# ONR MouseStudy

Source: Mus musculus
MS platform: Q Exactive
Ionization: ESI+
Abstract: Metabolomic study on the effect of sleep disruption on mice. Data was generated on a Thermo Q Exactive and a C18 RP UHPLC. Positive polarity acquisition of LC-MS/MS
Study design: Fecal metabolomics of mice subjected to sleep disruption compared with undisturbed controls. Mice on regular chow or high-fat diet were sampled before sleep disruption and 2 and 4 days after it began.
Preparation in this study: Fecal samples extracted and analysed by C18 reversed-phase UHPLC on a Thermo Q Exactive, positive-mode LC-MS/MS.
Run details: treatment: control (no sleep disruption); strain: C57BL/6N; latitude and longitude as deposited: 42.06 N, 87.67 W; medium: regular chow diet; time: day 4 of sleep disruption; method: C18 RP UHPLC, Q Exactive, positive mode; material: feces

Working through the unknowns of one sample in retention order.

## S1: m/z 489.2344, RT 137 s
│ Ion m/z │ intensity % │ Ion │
│ 489.2344 │ 100 │ precursor │
│ 472.2241 │ 4 │  │
│ 471.2238 │ 12 │ C24H31N4O6+ │
│ 409.1754 │ 5 │  │
│ 394.1649 │ 5 │ C23H24NO5+ │
│ 366.1701 │ 5 │ C22H24NO4+ │
│ 297.1115 │ 18 │ C18H17O4+ │
│ 255.1013 │ 15 │ C16H15O3+ │
│ 219.0653 │ 10 │  │
│ 130.0974 │ 5 │ C5H12N3O+ │
│ 129.1135 │ 5 │ C5H13N4+ │
│ 113.0710 │ 26 │ C5H9N2O+ │
│ 112.0870 │ 11 │ C5H10N3+ │
│ 70.0655 │ 60 │ C4H8N+ │
-> Best ion formula, uncertain: C24H33N4O7+. A better scan would help confirm this. Estimated probability 0.66.

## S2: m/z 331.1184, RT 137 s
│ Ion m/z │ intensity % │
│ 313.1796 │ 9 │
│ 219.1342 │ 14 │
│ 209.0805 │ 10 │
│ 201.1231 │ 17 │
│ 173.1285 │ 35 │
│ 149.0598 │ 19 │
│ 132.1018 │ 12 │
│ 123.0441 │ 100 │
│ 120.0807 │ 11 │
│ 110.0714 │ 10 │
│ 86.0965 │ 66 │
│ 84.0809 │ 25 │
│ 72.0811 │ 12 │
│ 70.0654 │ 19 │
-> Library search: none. Candidate ion formulas, none certain: C10H25N2O6P2+ 0.10. Fragments with one fitting formula: 120.0807 C8H10N+, 86.0965 C5H12N+, 84.0809 C5H10N+, 72.0811 C4H10N+, 70.0654 C4H8N+. Possible markers: 86.0965 (leucine or isoleucine immonium), 84.0809 (lysine or pipecolate immonium), 70.0654 (proline immonium).

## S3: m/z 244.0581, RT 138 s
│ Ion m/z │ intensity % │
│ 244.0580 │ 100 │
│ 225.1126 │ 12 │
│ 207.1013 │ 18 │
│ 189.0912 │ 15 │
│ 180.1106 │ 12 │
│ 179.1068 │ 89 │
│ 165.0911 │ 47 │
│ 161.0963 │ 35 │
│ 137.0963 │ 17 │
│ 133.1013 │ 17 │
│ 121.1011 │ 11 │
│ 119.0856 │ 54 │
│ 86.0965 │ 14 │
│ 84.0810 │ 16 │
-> Best ion formula, uncertain: C11H11NNaO4+. This ion alone may not settle the call. Much of the strong signal is not assigned to this ion.

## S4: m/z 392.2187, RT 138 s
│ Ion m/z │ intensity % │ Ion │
│ 227.1392 │ 20 │ C11H19N2O3+ │
│ 200.1476 │ 11 │  │
│ 199.1441 │ 100 │ C10H19N2O2+ │
│ 171.1491 │ 15 │ C9H19N2O+ │
│ 166.0864 │ 10 │ C9H12NO2+ │
│ 155.1182 │ 8 │ C8H15N2O+ │
│ 149.0235 │ 45 │ C8H5O3+ │
│ 120.0809 │ 16 │ C8H10N+ │
│ 98.0965 │ 40 │ C6H12N+ │
│ 88.0758 │ 35 │ C4H10NO+ │
│ 86.0965 │ 42 │ C5H12N+ │
│ 84.0809 │ 13 │ C5H10N+ │
│ 72.0811 │ 9 │ C4H10N+ │
│ 70.0655 │ 17 │ C4H8N+ │
-> Best ion formula, uncertain: C20H30N3O5+. Estimated probability 0.62.

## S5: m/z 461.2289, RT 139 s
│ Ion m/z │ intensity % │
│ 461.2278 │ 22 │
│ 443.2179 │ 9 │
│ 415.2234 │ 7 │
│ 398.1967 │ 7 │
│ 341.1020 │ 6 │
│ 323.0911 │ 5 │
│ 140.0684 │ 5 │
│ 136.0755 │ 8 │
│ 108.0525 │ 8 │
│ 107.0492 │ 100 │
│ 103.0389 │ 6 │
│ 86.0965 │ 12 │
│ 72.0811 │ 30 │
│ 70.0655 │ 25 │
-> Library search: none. No formula scored well. Fragments with one fitting formula: 103.0389 C4H7O3+, 86.0965 C5H12N+, 72.0811 C4H10N+, 70.0655 C4H8N+. Possible markers: 70.0655 (proline immonium).

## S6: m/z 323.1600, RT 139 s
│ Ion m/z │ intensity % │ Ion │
│ 213.1481 │ 5 │ C12H21O3+ │
│ 195.1380 │ 7 │ C12H19O2+ │
│ 183.0846 │ 10 │  │
│ 182.0812 │ 93 │ C9H12NO3+ │
│ 165.0742 │ 9 │  │
│ 164.0707 │ 100 │ C9H10NO2+ │
│ 136.0758 │ 9 │ C8H10NO+ │
│ 136.0622 │ 2 │  │
│ 125.0787 │ 3 │  │
│ 124.0757 │ 26 │ C7H10NO+ │
│ 97.0649 │ 3 │  │
│ 86.0965 │ 7 │ C5H12N+ │
│ 84.0810 │ 3 │  │
│ 81.0700 │ 3 │  │
-> Best ion formula, uncertain: C16H23N2O5+. Estimated probability 0.51.

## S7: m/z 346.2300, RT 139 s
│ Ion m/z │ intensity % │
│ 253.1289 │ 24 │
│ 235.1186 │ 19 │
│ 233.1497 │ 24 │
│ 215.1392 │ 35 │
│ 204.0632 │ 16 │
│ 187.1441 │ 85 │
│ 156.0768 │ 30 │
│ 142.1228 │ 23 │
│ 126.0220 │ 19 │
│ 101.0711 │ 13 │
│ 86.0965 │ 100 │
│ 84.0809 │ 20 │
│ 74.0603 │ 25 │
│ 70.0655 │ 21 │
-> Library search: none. No formula scored well. Fragments with one fitting formula: 101.0711 C4H9N2O+, 86.0965 C5H12N+, 84.0809 C5H10N+, 74.0603 C3H8NO+, 70.0655 C4H8N+. Possible markers: 86.0965 (leucine or isoleucine immonium), 84.0809 (lysine or pipecolate immonium), 70.0655 (proline immonium).

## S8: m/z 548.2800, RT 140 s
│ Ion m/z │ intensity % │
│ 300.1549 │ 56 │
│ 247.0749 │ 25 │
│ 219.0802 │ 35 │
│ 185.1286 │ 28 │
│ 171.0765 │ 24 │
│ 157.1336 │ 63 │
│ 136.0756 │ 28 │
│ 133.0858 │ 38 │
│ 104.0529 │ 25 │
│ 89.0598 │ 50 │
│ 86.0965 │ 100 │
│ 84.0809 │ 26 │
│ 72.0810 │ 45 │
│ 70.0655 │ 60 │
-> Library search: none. No formula scored well. Fragments with one fitting formula: 89.0598 C4H9O2+, 86.0965 C5H12N+, 84.0809 C5H10N+, 72.0810 C4H10N+, 70.0655 C4H8N+. Possible markers: 89.0598 (polyethylene glycol unit), 86.0965 (leucine or isoleucine immonium), 84.0809 (lysine or pipecolate immonium).
